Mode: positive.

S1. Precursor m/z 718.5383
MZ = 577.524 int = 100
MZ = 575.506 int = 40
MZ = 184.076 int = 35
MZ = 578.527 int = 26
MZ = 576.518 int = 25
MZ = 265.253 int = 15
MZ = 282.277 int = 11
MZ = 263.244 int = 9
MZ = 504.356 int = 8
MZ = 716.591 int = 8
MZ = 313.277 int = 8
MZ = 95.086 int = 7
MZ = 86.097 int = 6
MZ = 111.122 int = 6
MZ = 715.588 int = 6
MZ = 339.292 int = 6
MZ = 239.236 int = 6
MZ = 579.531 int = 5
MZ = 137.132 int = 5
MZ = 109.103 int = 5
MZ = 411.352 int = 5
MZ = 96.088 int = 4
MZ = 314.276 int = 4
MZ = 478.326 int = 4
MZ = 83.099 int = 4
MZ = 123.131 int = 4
Composition C39H77NO8P+; not identified further. RT = 548 s

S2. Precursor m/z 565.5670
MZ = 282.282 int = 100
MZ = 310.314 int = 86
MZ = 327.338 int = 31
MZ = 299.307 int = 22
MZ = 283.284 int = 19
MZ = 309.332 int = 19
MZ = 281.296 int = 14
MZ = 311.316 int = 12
Tentative composition C36H73N2O2+. The call may need more than this one scan. RT = 578 s

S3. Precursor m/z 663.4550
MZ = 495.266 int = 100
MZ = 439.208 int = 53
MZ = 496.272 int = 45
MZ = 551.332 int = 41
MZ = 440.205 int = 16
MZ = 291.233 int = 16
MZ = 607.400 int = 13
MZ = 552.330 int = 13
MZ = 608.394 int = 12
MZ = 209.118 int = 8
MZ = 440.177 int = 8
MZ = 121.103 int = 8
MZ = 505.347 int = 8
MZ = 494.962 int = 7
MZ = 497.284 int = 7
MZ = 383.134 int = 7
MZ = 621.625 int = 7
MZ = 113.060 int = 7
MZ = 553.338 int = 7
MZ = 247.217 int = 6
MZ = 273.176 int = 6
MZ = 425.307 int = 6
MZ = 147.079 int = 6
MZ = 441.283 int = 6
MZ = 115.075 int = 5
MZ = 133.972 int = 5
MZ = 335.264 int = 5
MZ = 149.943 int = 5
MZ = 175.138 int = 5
[M+H]+ of C42H63O4P, probably Tris(2,4-di-tert-butylphenyl)phosphate, CC(C)(C)c1ccc(OP(=O)(Oc2ccc(C(C)(C)C)cc2C(C)(C)C)Oc2ccc(C(C)(C)C)cc2C(C)(C)C)c(C(C)(C)C)c1. RT = 668 s

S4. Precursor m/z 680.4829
MZ = 495.267 int = 100 ann = C30H40O4P+ (loss of C12H27N)
MZ = 551.328 int = 91 ann = C34H48O4P+ (loss of C8H19N)
MZ = 607.389 int = 30 ann = C38H56O4P+ (loss of C4H11N)
MZ = 496.263 int = 22 ann = C29H39NO4P+ (loss of C13H28)
MZ = 608.393 int = 22
MZ = 552.332 int = 19
MZ = 664.461 int = 19 ann = C42H65O4P+•
MZ = 663.463 int = 19
MZ = 553.358 int = 8
MZ = 383.150 int = 7
MZ = 439.224 int = 7
MZ = 439.198 int = 6
MZ = 364.193 int = 6
MZ = 677.442 int = 6
MZ = 136.969 int = 6
MZ = 634.028 int = 5
MZ = 609.407 int = 5 ann = C38H58O4P+ (loss of C4H9N)
MZ = 677.404 int = 5
MZ = 337.155 int = 5 ann = C18H26O4P+
MZ = 367.891 int = 5
MZ = 261.233 int = 5
MZ = 551.626 int = 5
Tentative composition C42H67NO4P+. Class: Organic phosphoric acids and derivatives. Estimated probability 0.85. RT = 669 s

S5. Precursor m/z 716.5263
MZ = 575.502 int = 100 ann = C37H67O4+ (loss of C2H8NO4P)
MZ = 577.521 int = 100 ann = C37H69O4+ (loss of C2H6NO4P)
MZ = 184.075 int = 36 ann = C12H10NO+
MZ = 576.511 int = 33 ann = C33H71NO4P+ (loss of C6H4O4)
MZ = 239.240 int = 25
MZ = 339.295 int = 16
MZ = 109.102 int = 16 ann = C8H13+
MZ = 282.284 int = 11
MZ = 578.520 int = 11
MZ = 563.374 int = 10
MZ = 433.338 int = 9
MZ = 135.117 int = 8 ann = C10H15+
MZ = 263.239 int = 8
MZ = 337.280 int = 7
MZ = 448.302 int = 7
MZ = 389.265 int = 7
MZ = 447.297 int = 7
MZ = 81.072 int = 6
MZ = 713.557 int = 6
MZ = 621.419 int = 6
MZ = 107.090 int = 6
MZ = 340.301 int = 6
MZ = 185.076 int = 6
MZ = 257.269 int = 6
MZ = 378.267 int = 5
MZ = 487.325 int = 5
MZ = 679.460 int = 5
MZ = 175.134 int = 5 ann = C9H19O3+
MZ = 337.170 int = 5
MZ = 179.178 int = 5
MZ = 155.013 int = 5
MZ = 505.324 int = 4
MZ = 139.153 int = 4
MZ = 503.315 int = 4 ann = C26H48O7P+
MZ = 123.119 int = 4
MZ = 313.286 int = 4
Composition C39H75NO8P+; not identified further. Class: Glycerophospholipids. This scan alone may not settle the call. Estimated probability 0.97. RT = 551 s

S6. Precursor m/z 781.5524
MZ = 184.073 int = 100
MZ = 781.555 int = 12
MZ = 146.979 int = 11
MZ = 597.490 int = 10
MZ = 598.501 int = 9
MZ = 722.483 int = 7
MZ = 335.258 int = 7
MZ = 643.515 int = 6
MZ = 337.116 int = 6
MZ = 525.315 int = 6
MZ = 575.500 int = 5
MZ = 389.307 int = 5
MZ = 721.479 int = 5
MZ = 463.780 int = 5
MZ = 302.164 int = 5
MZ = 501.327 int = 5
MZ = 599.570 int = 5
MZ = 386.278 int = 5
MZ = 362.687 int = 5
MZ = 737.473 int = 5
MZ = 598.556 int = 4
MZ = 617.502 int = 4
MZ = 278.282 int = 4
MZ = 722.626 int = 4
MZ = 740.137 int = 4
Tentatively the lipid PC 36:5 (C44H78NO8P, [M+H]+). The selected precursor is its M+1 isotope peak. Estimated probability 0.54. RT = 500 s

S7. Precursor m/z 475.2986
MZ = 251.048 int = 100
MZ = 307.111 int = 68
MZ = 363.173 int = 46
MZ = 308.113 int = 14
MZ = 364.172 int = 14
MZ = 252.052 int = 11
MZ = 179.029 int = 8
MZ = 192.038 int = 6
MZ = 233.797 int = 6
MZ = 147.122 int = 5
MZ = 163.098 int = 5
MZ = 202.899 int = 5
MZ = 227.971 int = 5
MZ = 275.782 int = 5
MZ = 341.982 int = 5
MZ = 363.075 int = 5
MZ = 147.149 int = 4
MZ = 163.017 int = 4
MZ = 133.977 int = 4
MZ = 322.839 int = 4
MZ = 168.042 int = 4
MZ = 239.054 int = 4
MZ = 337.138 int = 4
Composition C28H44O4P+; not identified further. This scan alone may not settle the call. RT = 497 s

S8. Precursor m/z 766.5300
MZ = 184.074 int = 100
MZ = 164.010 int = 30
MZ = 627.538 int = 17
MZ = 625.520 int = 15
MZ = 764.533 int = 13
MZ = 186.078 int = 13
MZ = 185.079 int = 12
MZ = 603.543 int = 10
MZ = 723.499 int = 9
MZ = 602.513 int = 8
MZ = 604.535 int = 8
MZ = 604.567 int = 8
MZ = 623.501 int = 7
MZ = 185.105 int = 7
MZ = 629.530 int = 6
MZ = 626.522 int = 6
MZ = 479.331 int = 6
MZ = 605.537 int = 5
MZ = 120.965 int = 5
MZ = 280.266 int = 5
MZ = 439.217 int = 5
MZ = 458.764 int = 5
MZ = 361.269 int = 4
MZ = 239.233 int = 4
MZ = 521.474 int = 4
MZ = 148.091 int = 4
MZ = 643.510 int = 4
Tentative composition C43H75NO8P+. RT = 562 s

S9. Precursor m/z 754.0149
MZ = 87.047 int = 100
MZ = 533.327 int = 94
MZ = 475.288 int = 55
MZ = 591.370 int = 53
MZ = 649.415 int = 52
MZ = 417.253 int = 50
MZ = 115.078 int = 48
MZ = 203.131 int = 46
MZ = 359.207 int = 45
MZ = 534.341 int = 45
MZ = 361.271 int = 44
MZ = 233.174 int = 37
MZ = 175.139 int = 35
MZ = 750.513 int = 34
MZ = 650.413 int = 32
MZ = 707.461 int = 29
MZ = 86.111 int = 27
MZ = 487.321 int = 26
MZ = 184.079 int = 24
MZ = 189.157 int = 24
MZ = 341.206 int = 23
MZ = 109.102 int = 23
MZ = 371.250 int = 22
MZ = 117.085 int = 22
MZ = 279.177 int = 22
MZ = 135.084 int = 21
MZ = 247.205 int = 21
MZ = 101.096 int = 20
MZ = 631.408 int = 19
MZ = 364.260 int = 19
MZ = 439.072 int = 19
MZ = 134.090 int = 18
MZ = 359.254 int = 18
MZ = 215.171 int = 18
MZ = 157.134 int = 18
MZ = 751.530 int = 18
Fragments with one fitting formula: 157.134 C8H17N2O+, 109.102 C8H13+. RT = 585 s

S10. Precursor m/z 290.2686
MZ = 242.248 int = 100 ann = C15H32NO+ (loss of CH4O2)
MZ = 290.268 int = 23 ann = C16H36NO3+ precursor
MZ = 243.250 int = 22
MZ = 88.076 int = 11 ann = C4H10NO+
MZ = 223.886 int = 5
MZ = 90.978 int = 4
MZ = 97.994 int = 4
MZ = 118.088 int = 4
MZ = 174.904 int = 4
MZ = 190.894 int = 4
Tentative composition C16H36NO3+. This scan alone may not settle the call. Estimated probability 0.88. RT = 323 s

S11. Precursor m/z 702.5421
MZ = 184.075 int = 100 ann = C12H10NO+
MZ = 337.275 int = 45 ann = C21H37O3+
MZ = 339.297 int = 24
MZ = 355.070 int = 20
MZ = 364.264 int = 19 ann = C25H34NO+
MZ = 285.012 int = 16
MZ = 356.076 int = 14
MZ = 313.271 int = 13
MZ = 359.031 int = 13
MZ = 340.290 int = 13
MZ = 366.268 int = 12
MZ = 371.102 int = 12
MZ = 338.279 int = 11
MZ = 308.292 int = 11
MZ = 283.047 int = 8
MZ = 342.026 int = 8
MZ = 299.047 int = 7
MZ = 147.073 int = 7
MZ = 373.087 int = 7
MZ = 390.281 int = 7
MZ = 240.109 int = 6
MZ = 341.028 int = 6
MZ = 314.271 int = 6 ann = C18H36NO3+
MZ = 365.272 int = 6
MZ = 309.321 int = 6
MZ = 268.287 int = 6
MZ = 339.343 int = 6
MZ = 374.085 int = 6
MZ = 185.074 int = 6
MZ = 266.283 int = 6 ann = C18H36N+
MZ = 300.059 int = 6
MZ = 359.117 int = 6
MZ = 239.094 int = 5
MZ = 409.091 int = 5
MZ = 447.266 int = 5
Tentative composition C39H77NO7P+. RT = 583 s

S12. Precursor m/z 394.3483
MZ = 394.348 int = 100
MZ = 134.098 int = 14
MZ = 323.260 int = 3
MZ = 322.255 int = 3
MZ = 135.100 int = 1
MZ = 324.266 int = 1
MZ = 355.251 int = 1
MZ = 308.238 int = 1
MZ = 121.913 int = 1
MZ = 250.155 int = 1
Tentative composition C28H44N+. This scan alone may not settle the call. RT = 595 s

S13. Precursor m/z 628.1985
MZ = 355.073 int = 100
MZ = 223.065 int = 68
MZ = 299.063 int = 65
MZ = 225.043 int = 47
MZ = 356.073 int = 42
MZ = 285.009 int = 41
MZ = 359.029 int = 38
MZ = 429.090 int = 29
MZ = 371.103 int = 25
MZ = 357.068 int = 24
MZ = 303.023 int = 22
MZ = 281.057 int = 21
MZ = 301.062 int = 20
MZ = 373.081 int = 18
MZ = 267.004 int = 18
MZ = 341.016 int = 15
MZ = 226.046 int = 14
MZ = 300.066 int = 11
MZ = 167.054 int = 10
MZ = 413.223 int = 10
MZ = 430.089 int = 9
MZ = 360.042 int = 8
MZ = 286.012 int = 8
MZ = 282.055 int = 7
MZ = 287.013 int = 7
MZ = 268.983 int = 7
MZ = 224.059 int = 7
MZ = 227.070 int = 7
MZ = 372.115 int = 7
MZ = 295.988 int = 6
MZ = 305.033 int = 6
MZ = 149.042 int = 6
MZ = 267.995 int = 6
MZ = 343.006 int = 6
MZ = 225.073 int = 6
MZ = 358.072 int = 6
Reads as siloxane background ion. Estimated probability 0.95. RT = 543 s

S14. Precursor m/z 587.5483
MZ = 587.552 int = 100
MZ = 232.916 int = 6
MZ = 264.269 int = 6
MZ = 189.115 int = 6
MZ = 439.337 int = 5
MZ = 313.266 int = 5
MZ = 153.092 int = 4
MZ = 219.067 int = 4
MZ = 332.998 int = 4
Composition C36H72N2NaO2+; not identified further. Another ion of the same compound would help confirm this. RT = 555 s

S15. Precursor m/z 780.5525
MZ = 184.074 int = 100
MZ = 146.981 int = 18 ann = C2H5NaO4P+
MZ = 597.492 int = 18
MZ = 721.489 int = 12
MZ = 780.564 int = 11
MZ = 575.510 int = 10
MZ = 598.488 int = 8
MZ = 722.533 int = 7
MZ = 264.268 int = 5 ann = C18H34N+
MZ = 429.071 int = 5
MZ = 596.548 int = 5
MZ = 124.999 int = 4
MZ = 86.097 int = 4 ann = C5H12N+
Tentative composition C42H80NNaO8P+. Class: Glycerophospholipids. Estimated probability 0.62. RT = 516 s

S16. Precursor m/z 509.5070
MZ = 282.280 int = 100 ann = C18H36NO+
MZ = 254.247 int = 70 ann = C16H32NO+
MZ = 255.251 int = 24
MZ = 283.282 int = 18
MZ = 408.786 int = 15
MZ = 253.260 int = 14
MZ = 337.171 int = 14
MZ = 318.795 int = 14
MZ = 271.275 int = 8 ann = C16H35N2O+
MZ = 299.306 int = 8 ann = C18H39N2O+
MZ = 281.293 int = 8
MZ = 336.802 int = 7
MZ = 415.804 int = 7
MZ = 185.011 int = 6
MZ = 343.813 int = 6
MZ = 272.274 int = 6
MZ = 117.958 int = 6
MZ = 172.996 int = 6
MZ = 95.090 int = 6
MZ = 363.788 int = 6
MZ = 167.038 int = 6
MZ = 252.113 int = 5
MZ = 453.792 int = 5
MZ = 189.007 int = 5
MZ = 212.088 int = 5
MZ = 188.025 int = 5
MZ = 229.788 int = 5
MZ = 228.027 int = 5
MZ = 241.179 int = 5
MZ = 365.792 int = 5
MZ = 381.793 int = 5
MZ = 398.965 int = 5
MZ = 398.808 int = 5
MZ = 461.364 int = 5
MZ = 256.252 int = 5
MZ = 281.870 int = 5
Tentative composition C32H65N2O2+. This scan alone may not settle the call. Estimated probability 0.76. RT = 633 s

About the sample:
MS platform: maXis
Method: positive ESI, C18 RP-UPLC, maXis Impact, methanol blank
Run type: blank
